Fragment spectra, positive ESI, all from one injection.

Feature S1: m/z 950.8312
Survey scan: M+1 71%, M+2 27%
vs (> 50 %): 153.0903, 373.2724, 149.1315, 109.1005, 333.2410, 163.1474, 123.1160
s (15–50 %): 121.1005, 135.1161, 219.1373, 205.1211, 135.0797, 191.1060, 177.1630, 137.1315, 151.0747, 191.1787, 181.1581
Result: Unassigned. RT = 28.5 min CE 25.

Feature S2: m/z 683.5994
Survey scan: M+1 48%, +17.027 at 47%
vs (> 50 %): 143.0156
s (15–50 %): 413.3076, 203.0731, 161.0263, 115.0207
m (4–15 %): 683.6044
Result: [M+H]+ of C42H82O4S; a weak lead is octadecyl 3-(3-octadecoxy-3-oxopropyl)sulfanylpropanoate, CCCCCCCCCCCCCCCCCCOC(=O)CCSCCC(=O)OCCCCCCCCCCCCCCCCCC or something close to it. RT = 28.3 min CE 25.
Assigned peaks: 683.6044 precursor; 413.3076 C24H45O3S+; 203.0731 C9H15O3S+; 161.0263 C6H9O3S+; 143.0156 C6H7O2S+; 115.0207 C5H7OS+
Candidates for C42H82O4S [M+H]+, with the chance of each: octadecyl 3-(3-octadecoxy-3-oxopropyl)sulfanylpropanoate, CCCCCCCCCCCCCCCCCCOC(=O)CCSCCC(=O)OCCCCCCCCCCCCCCCCCC 60%; something else 40%

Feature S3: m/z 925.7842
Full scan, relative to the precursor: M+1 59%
vs (> 50 %): 925.7823, 305.2466
s (15–50 %): 603.5323, 643.5270
m (4–15 %): 361.2731, 641.5115, 102.8647, 645.5412, 923.7694
w (≤ 4 %): 265.2522, 661.5369
Result: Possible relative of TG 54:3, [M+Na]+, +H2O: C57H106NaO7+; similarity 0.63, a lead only. RT = 27.3 min CE 25.

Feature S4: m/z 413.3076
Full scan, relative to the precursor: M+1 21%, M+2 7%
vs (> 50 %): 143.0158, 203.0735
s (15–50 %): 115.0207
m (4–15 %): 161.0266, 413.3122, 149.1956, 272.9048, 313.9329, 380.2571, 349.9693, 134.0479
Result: Tentative composition C24H45O3S+. May be an in-source fragment. RT = 28.7 min CE 25.
Assigned peaks: 203.0735 C9H15O3S+; 161.0266 C6H9O3S+; 143.0158 C6H7O2S+; 115.0207 C5H7OS+

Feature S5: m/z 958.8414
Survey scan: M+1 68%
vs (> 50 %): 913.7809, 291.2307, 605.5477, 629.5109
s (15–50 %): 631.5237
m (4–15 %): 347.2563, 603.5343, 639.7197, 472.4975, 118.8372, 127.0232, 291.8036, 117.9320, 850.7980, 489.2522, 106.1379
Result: Tentative composition C60H112NO7+. RT = 27.6 min CE 25.
Assigned peaks: 913.7809 C58H105O7+ (C2H7N lost); 850.7980 C57H104NO3+ (C3H8O4 lost); 629.5109 C40H69O5+; 605.5477 C39H73O4+; 347.2563 C22H35O3+; 291.2307 C19H31O2+; 127.0232 C2H7O6+

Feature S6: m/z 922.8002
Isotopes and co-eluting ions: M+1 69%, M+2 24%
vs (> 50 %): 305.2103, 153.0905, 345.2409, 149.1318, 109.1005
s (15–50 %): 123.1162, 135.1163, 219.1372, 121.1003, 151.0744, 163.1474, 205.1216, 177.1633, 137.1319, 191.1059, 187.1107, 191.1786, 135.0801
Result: No confident match or formula. RT = 28.1 min CE 25.

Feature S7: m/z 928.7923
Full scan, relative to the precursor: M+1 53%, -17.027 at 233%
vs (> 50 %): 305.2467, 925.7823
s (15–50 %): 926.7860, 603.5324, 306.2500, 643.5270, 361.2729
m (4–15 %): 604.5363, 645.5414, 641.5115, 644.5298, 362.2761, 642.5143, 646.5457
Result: Tentative composition C58H106NO7+. Another ion of the same compound would help confirm this. RT = 27.4 min CE 25.
Assigned peaks: 645.5414 C41H73O5+; 643.5270 C41H71O5+; 641.5115 C41H69O5+; 603.5324 C39H71O4+; 361.2729 C23H37O3+; 305.2467 C20H33O2+

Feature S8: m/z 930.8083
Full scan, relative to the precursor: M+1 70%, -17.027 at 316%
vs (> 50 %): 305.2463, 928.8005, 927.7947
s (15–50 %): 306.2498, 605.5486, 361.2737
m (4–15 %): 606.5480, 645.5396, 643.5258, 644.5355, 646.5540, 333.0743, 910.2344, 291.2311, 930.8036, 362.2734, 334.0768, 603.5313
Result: Tentative composition C58H108NO7+. Another ion of the same compound would help confirm this. RT = 27.7 min CE 25.

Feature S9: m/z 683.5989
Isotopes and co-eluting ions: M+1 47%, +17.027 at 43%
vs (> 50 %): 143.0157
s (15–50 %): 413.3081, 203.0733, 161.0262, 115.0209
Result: [M+H]+ of C42H82O4S; a weak lead is octadecyl 3-(3-octadecoxy-3-oxopropyl)sulfanylpropanoate, CCCCCCCCCCCCCCCCCCOC(=O)CCSCCC(=O)OCCCCCCCCCCCCCCCCCC or something close to it. RT = 27.9 min CE 25.
Assigned peaks: 203.0733 C9H15O3S+; 161.0262 C6H9O3S+; 143.0157 C6H7O2S+; 115.0209 C5H7OS+
Candidates for C42H82O4S [M+H]+, with the chance of each: octadecyl 3-(3-octadecoxy-3-oxopropyl)sulfanylpropanoate, CCCCCCCCCCCCCCCCCCOC(=O)CCSCCC(=O)OCCCCCCCCCCCCCCCCCC 59%; something else 41%

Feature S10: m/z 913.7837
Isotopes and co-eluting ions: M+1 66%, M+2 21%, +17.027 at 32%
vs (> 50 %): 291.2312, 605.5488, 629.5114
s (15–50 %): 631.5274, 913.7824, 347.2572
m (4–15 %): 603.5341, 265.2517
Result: C58H105O7+; most likely C58H104O7 as [M+H]+. No structure assigned. RT = 27.6 min CE 25.
Assigned peaks: 913.7824 precursor; 631.5274 C40H71O5+; 629.5114 C40H69O5+; 605.5488 C39H73O4+; 347.2572 C22H35O3+; 291.2312 C19H31O2+; 265.2517 C18H33O+
Candidates for C58H104O7 [M+H]+, with the chance of each: CCCCCCCCC=CCCCCCCCC(=O)OC(COC(=O)CCCCCCCCCCCCCCCCC)COC(=O)CCCCCCCCc1oc(CCCCC)cc1C (in silico) 15%; something else 85%

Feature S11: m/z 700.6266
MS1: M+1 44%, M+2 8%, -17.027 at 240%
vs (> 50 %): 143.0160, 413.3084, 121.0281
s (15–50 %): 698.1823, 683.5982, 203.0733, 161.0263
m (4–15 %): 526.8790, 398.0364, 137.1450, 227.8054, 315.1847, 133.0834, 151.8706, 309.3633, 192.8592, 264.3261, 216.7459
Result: Tentative composition C42H86NO4S+. Another ion of the same compound would help confirm this. RT = 28.2 min CE 25.
Assigned peaks: 683.5982 C42H83O4S+ (NH3 lost); 203.0733 C9H15O3S+; 161.0263 C6H9O3S+; 143.0160 C6H7O2S+; 121.0281 C7H5O2+

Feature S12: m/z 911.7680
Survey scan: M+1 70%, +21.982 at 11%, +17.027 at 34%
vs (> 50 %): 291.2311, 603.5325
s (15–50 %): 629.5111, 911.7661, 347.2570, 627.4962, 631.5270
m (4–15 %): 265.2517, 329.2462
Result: Tentative composition C58H103O7+. RT = 27.2 min CE 25.
Assigned peaks: 911.7661 precursor; 631.5270 C40H71O5+; 629.5111 C40H69O5+; 627.4962 C40H67O5+; 603.5325 C39H71O4+; 347.2570 C22H35O3+; 329.2462 C22H33O2+; 291.2311 C19H31O2+; 265.2517 C18H33O+

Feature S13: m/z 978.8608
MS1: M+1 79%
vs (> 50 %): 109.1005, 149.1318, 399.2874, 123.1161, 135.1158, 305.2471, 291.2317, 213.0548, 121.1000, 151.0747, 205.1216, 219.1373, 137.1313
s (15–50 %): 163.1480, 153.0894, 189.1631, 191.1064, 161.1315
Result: Not annotated. RT = 28.5 min CE 25.

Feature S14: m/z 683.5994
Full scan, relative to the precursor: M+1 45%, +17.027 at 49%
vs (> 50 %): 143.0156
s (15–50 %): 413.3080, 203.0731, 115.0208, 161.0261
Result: [M+H]+ of C42H82O4S; a weak lead is octadecyl 3-(3-octadecoxy-3-oxopropyl)sulfanylpropanoate, CCCCCCCCCCCCCCCCCCOC(=O)CCSCCC(=O)OCCCCCCCCCCCCCCCCCC or something close to it. RT = 28.7 min CE 25.
Assigned peaks: 203.0731 C9H15O3S+; 161.0261 C6H9O3S+; 143.0156 C6H7O2S+; 115.0208 C5H7OS+
Candidates for C42H82O4S [M+H]+, with the chance of each: octadecyl 3-(3-octadecoxy-3-oxopropyl)sulfanylpropanoate, CCCCCCCCCCCCCCCCCCOC(=O)CCSCCC(=O)OCCCCCCCCCCCCCCCCCC 59%; something else 41%

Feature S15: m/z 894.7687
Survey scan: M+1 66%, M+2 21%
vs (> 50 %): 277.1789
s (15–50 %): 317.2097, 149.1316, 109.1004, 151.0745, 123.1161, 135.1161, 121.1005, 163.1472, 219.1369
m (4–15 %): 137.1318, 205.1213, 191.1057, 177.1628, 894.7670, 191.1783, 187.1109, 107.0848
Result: Unassigned. RT = 27.7 min CE 25.

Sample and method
Organism: Hevea collina
Acquired on: Thermo LTQ XL
Study design: Latex lipidomes of six Hevea species and varieties were compared to find lipid differences that may underlie latex properties. H. brasiliensis was compared with related Hevea species, using three biological replicates per sample.
This injection: material: latex; method: positive mode, reversed phase C18; species: H. collina; sample source: Latex
Dataset: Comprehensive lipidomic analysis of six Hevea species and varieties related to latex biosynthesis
